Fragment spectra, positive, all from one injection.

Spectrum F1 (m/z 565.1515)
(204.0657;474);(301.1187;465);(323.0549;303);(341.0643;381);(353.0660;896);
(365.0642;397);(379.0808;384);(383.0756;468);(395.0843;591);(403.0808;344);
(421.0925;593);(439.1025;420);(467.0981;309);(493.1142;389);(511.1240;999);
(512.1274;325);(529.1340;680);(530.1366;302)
Tentative composition C26H29O14+. This scan alone may not settle the call. RT 2.5 min.
Fragment ions: 529.1340 C26H25O12+ (2 H2O lost) | 511.1240 C26H23O11+ (3 H2O lost) | 493.1142 C26H21O10+ (H8O4 lost) | 467.0981 C24H19O10+ (C2H10O4 lost) | 439.1025 C23H19O9+ | 421.0925 C23H17O8+ | 403.0808 C23H15O7+ | 395.0843 C14H19O13+ | 383.0756 C20H15O8+ | 353.0660 C19H13O7+ | 341.0643 C18H13O7+ | 323.0549 C18H11O6+
Possible structures for C26H28O14 [M+H]+ (probability): Schaftoside, O=c1cc(-c2ccc(O)cc2)oc2c(C3OCC(O)C(O)C3O)c(O)c(C3OC(CO)C(O)C(O)C3O)c(O)c12 6% | O=c1c(C2OCC(O)C(O)C2O)c(-c2ccc(O)cc2)oc2cc(O)c(C3OC(CO)C(O)C(O)C3O)c(O)c12 5% | O=c1c(C2OCC(O)C(O)C2O)c(-c2ccc(O)cc2)oc2c(C3OC(CO)C(O)C(O)C3O)c(O)cc(O)c12 4% | Isoschaftoside, O=c1cc(-c2ccc(O)cc2)oc2c(C3OC(CO)C(O)C(O)C3O)c(O)c(C3OCC(O)C(O)C3O)c(O)c12 4% | CC(O)C(O)C(O)C(=O)c1c(O)c(C2OC(CO)C(O)C(O)C2O)c(O)c2c(=O)cc(-c3ccc(O)cc3)oc12 3% | something else 78%

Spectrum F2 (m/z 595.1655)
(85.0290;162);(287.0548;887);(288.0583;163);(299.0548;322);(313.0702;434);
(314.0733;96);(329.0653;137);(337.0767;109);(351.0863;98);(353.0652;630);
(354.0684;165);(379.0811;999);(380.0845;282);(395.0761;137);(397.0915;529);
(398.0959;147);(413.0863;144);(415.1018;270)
Ion formula C27H31O15+; adduct and structure open. RT 2.5 min.
Fragment ions: 415.1018 C21H19O9+ | 413.0863 C21H17O9+ | 397.0915 C21H17O8+ | 353.0652 C19H13O7+ | 351.0863 C20H15O6+ | 337.0767 C12H17O11+ | 329.0653 C17H13O7+ | 313.0702 C17H13O6+ | 299.0548 C16H11O6+ | 287.0548 C15H11O6+ | 85.0290 C4H5O2+

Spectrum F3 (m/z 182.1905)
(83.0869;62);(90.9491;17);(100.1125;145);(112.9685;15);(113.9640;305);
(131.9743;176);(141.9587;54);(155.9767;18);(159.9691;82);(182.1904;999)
Ion formula C12H24N+; adduct and structure open. RT 2.5 min.

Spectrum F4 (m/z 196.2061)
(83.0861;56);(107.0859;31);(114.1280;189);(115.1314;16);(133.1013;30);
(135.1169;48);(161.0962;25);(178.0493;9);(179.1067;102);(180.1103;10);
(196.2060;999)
[M+H]+ of C13H25N; best candidate, uncertain: N,N-Dicyclohexylmethylamine, CN(C1CCCCC1)C1CCCCC1. This scan alone may not settle the call. RT 2.6 min.
Fragment ions: 196.2060 C13H26N+ (precursor) | 114.1280 C7H16N+ (C6H10 lost) | 107.0859 C8H11+ (C5H15N lost) | 83.0861 C6H11+
Possible structures for C13H25N [M+H]+ (probability): N,N-Dicyclohexylmethylamine, CN(C1CCCCC1)C1CCCCC1 61% | N-hept-6-enylcyclohexanamine, C=CCCCCCNC1CCCCC1 9% | something else 30%

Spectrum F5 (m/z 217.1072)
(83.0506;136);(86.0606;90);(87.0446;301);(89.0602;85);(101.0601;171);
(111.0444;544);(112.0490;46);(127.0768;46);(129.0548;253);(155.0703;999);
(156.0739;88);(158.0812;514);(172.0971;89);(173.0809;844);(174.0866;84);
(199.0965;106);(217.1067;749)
[M+H]+ of C10H16O5; a weak lead is Lactone G (AA-DEG), O=C1CCCCC(=O)OCCOCCO1 or something close to it. RT 2.6 min.
Fragment ions: 217.1067 C10H17O5+ (precursor) | 199.0965 C10H15O4+ (H2O lost) | 173.0809 C8H13O4+ (C2H4O lost) | 155.0703 C8H11O3+ (C2H6O2 lost) | 129.0548 C6H9O3+ (C4H8O2 lost) | 111.0444 C6H7O2+ | 101.0601 C5H9O2+ | 89.0602 C4H9O2+ | 87.0446 C4H7O2+
Possible structures for C10H16O5 [M+H]+ (probability): Lactone G (AA-DEG), O=C1CCCCC(=O)OCCOCCO1 31% | something else 69%

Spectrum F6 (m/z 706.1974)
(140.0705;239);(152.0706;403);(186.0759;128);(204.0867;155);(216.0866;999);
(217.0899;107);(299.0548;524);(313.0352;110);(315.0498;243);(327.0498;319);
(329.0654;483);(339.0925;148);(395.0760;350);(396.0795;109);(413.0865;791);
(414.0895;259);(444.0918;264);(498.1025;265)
Tentative composition C32H36NO17+. RT 2.6 min.
Fragment ions: 498.1025 C24H20NO11+ | 444.0918 C21H18NO10+ | 413.0865 C21H17O9+ | 395.0760 C21H15O8+ | 339.0925 C12H19O11+ | 329.0654 C17H13O7+ | 327.0498 C17H11O7+ | 315.0498 C16H11O7+ | 313.0352 C16H9O7+ | 299.0548 C16H11O6+ | 216.0866 C9H14NO5+ | 204.0867 C8H14NO5+ | 186.0759 C8H12NO4+ | 152.0706 C8H10NO2+ | 140.0705 C7H10NO2+

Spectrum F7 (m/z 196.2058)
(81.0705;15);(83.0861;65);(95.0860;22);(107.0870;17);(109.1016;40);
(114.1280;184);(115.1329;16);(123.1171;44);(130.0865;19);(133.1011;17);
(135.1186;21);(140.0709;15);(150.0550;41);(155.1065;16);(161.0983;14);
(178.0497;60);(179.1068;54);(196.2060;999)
[M+H]+ of C13H25N; best candidate, uncertain: N,N-Dicyclohexylmethylamine, CN(C1CCCCC1)C1CCCCC1. Likely class: Organonitrogen compounds. RT 2.7 min.
Fragment ions: 196.2060 C13H26N+ (precursor) | 123.1171 C9H15+ (C4H11N lost) | 114.1280 C7H16N+ (C6H10 lost) | 109.1016 C8H13+ (C5H13N lost) | 95.0860 C7H11+ | 83.0861 C6H11+ | 81.0705 C6H9+
Possible structures for C13H25N [M+H]+ (probability): N,N-Dicyclohexylmethylamine, CN(C1CCCCC1)C1CCCCC1 52% | CCC=CCCCNC1CCCCC1 (in silico) 3% | something else 45%

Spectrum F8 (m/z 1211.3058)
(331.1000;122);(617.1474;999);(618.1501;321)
Ion formula C54H60NaO30+; adduct and structure open. Much of the strong signal is not assigned to this ion. RT 2.7 min.

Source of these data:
Organism: Zea mays
Instrument: Q-Exactive
This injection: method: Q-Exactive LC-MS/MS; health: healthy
Dataset: 3D-Maize I
Keywords: Maize, Metabolomics, LC-MS/MS
